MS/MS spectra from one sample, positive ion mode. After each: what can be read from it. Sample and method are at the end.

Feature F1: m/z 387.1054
(85.029, 100) (C4H5O2+);(137.060, 82) (C8H9O2+);(223.067, 56);(119.019, 48);(98.976, 47);(97.029, 44) (C5H5O2+);(69.034, 41) (C4H5O+);(101.009, 36);(157.035, 35) (C3H9O7+);(143.019, 32) (C2H7O7+);(121.065, 31) (C8H9O+);(187.044, 30);(265.077, 28);(127.039, 26) (C6H7O3+);(161.030, 25);(236.044, 24);(293.108, 22);(145.049, 20) (C6H9O4+);(61.029, 19) (C2H5O2+);(81.071, 18) (C6H9+);(205.056, 18);(57.034, 17) (C3H5O+)
Interpretation: Ion formula probably C18H20NaO8+. CE 27.5.

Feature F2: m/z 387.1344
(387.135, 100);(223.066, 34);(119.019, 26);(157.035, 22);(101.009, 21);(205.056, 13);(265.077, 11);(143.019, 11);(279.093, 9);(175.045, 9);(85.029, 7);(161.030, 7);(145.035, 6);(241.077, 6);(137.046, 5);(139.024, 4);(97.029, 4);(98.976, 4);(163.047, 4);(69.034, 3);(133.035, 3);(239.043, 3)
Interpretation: Precursor loses C6H10O4 to 241.077. Fragments with one fitting formula: 137.046 C5H5N4O+, 97.029 C5H5O2+, 85.029 C4H5O2+. CE 27.5.

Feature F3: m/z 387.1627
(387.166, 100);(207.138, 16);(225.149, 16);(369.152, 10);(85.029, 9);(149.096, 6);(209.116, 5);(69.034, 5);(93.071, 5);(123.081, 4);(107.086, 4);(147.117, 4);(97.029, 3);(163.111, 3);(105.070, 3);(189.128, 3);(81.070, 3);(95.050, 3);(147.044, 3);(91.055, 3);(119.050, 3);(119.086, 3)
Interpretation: Precursor loses H2O to 369.152. Fragments with one fitting formula: 149.096 C10H13O+, 147.117 C11H15+, 123.081 C8H11O+, 119.086 C9H11+, 107.086 C8H11+, 105.070 C8H9+, 97.029 C5H5O2+, 95.050 C6H7O+, 93.071 C7H9+, 91.055 C7H7+, 85.029 C4H5O2+, 81.070 C6H9+. CE 27.5.

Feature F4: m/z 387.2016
(207.138, 100) (C13H19O2+);(267.106, 30);(121.065, 29) (C8H9O+);(209.154, 22) (C13H21O2+);(85.029, 22) (C4H5O2+);(266.102, 19);(223.116, 16);(97.029, 14) (C5H5O2+);(69.034, 13) (C4H5O+);(387.203, 13) (C19H31O8+ precursor);(163.112, 13) (C11H15O+);(222.113, 11);(133.101, 11) (C10H13+);(93.071, 11) (C7H9+);(121.101, 11) (C9H13+);(123.081, 11) (C8H11O+);(57.034, 10) (C3H5O+);(135.081, 10) (C9H11O+);(122.068, 9);(225.149, 9) (C13H21O3+);(107.086, 8) (C8H11+);(189.127, 8) (C13H17O+)
Interpretation: C19H31O8+; most likely C19H30O8 as [M+H]+. No structure assigned. CE 27.5.

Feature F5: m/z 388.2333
(120.081, 100) (C8H10N+);(136.062, 57);(166.087, 44) (C9H12NO2+);(71.050, 36) (C4H7O+);(187.133, 32) (C10H19O3+);(121.065, 24) (C8H9O+);(97.029, 18) (C5H5O2+);(81.071, 18) (C6H9+);(266.089, 16);(300.077, 16);(165.055, 12) (C9H9O3+);(163.039, 11) (C9H7O3+);(85.029, 11) (C4H5O2+);(98.976, 9);(169.123, 7) (C10H17O2+);(356.103, 7);(69.034, 7) (C4H5O+);(103.055, 7) (C8H7+);(95.050, 6) (C6H7O+);(151.039, 5) (C8H7O3+);(123.117, 5) (C9H15+);(93.070, 5) (C7H9+)
Interpretation: Ion formula probably C19H34NO7+. CE 27.5.

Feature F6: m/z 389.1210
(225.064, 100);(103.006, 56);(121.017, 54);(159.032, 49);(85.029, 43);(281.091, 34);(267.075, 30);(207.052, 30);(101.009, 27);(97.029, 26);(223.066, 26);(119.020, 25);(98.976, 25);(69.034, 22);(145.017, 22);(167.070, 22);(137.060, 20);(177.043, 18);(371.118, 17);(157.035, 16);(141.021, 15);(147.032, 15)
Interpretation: Fragments with one fitting formula: 97.029 C5H5O2+, 69.034 C4H5O+. CE 27.5.

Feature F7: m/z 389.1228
(121.065, 100) (C8H9O+);(93.071, 11) (C7H9+);(103.055, 10) (C8H7+);(91.055, 8) (C7H7+)
Interpretation: Ion formula probably C20H21O8+. CE 27.5.

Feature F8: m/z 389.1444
(165.055, 100) (C9H9O3+);(151.039, 44) (C8H7O3+);(183.065, 40) (C9H11O4+);(95.050, 39) (C6H7O+);(123.044, 15) (C7H7O2+);(164.071, 10);(193.050, 10) (C10H9O4+);(69.034, 10) (C4H5O+);(209.116, 6);(167.107, 6) (C10H15O2+);(67.055, 5) (C5H7+);(83.050, 5) (C5H7O+);(129.055, 4) (C6H9O3+);(227.126, 4);(85.029, 4) (C4H5O2+)
Interpretation: C17H25O10+; most likely C17H24O10 as [M+H]+. No structure assigned. Class: Prenol lipids. CE 27.5.
Candidates for C17H24O10 [M+H]+, with the chance of each: 0.13 CC=C1C(OC2OC(CO)C(O)CC2O)OC=C(C(=O)OC)C1CC(=O)O (in silico); 0.87 not listed

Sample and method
Organism listed for the study: Osmanthus fragrans
Mass spectrometer: Q Exactive
Data set: Reference metabolome of Osmanthus fragrans, several tissues, redundant spectra removed
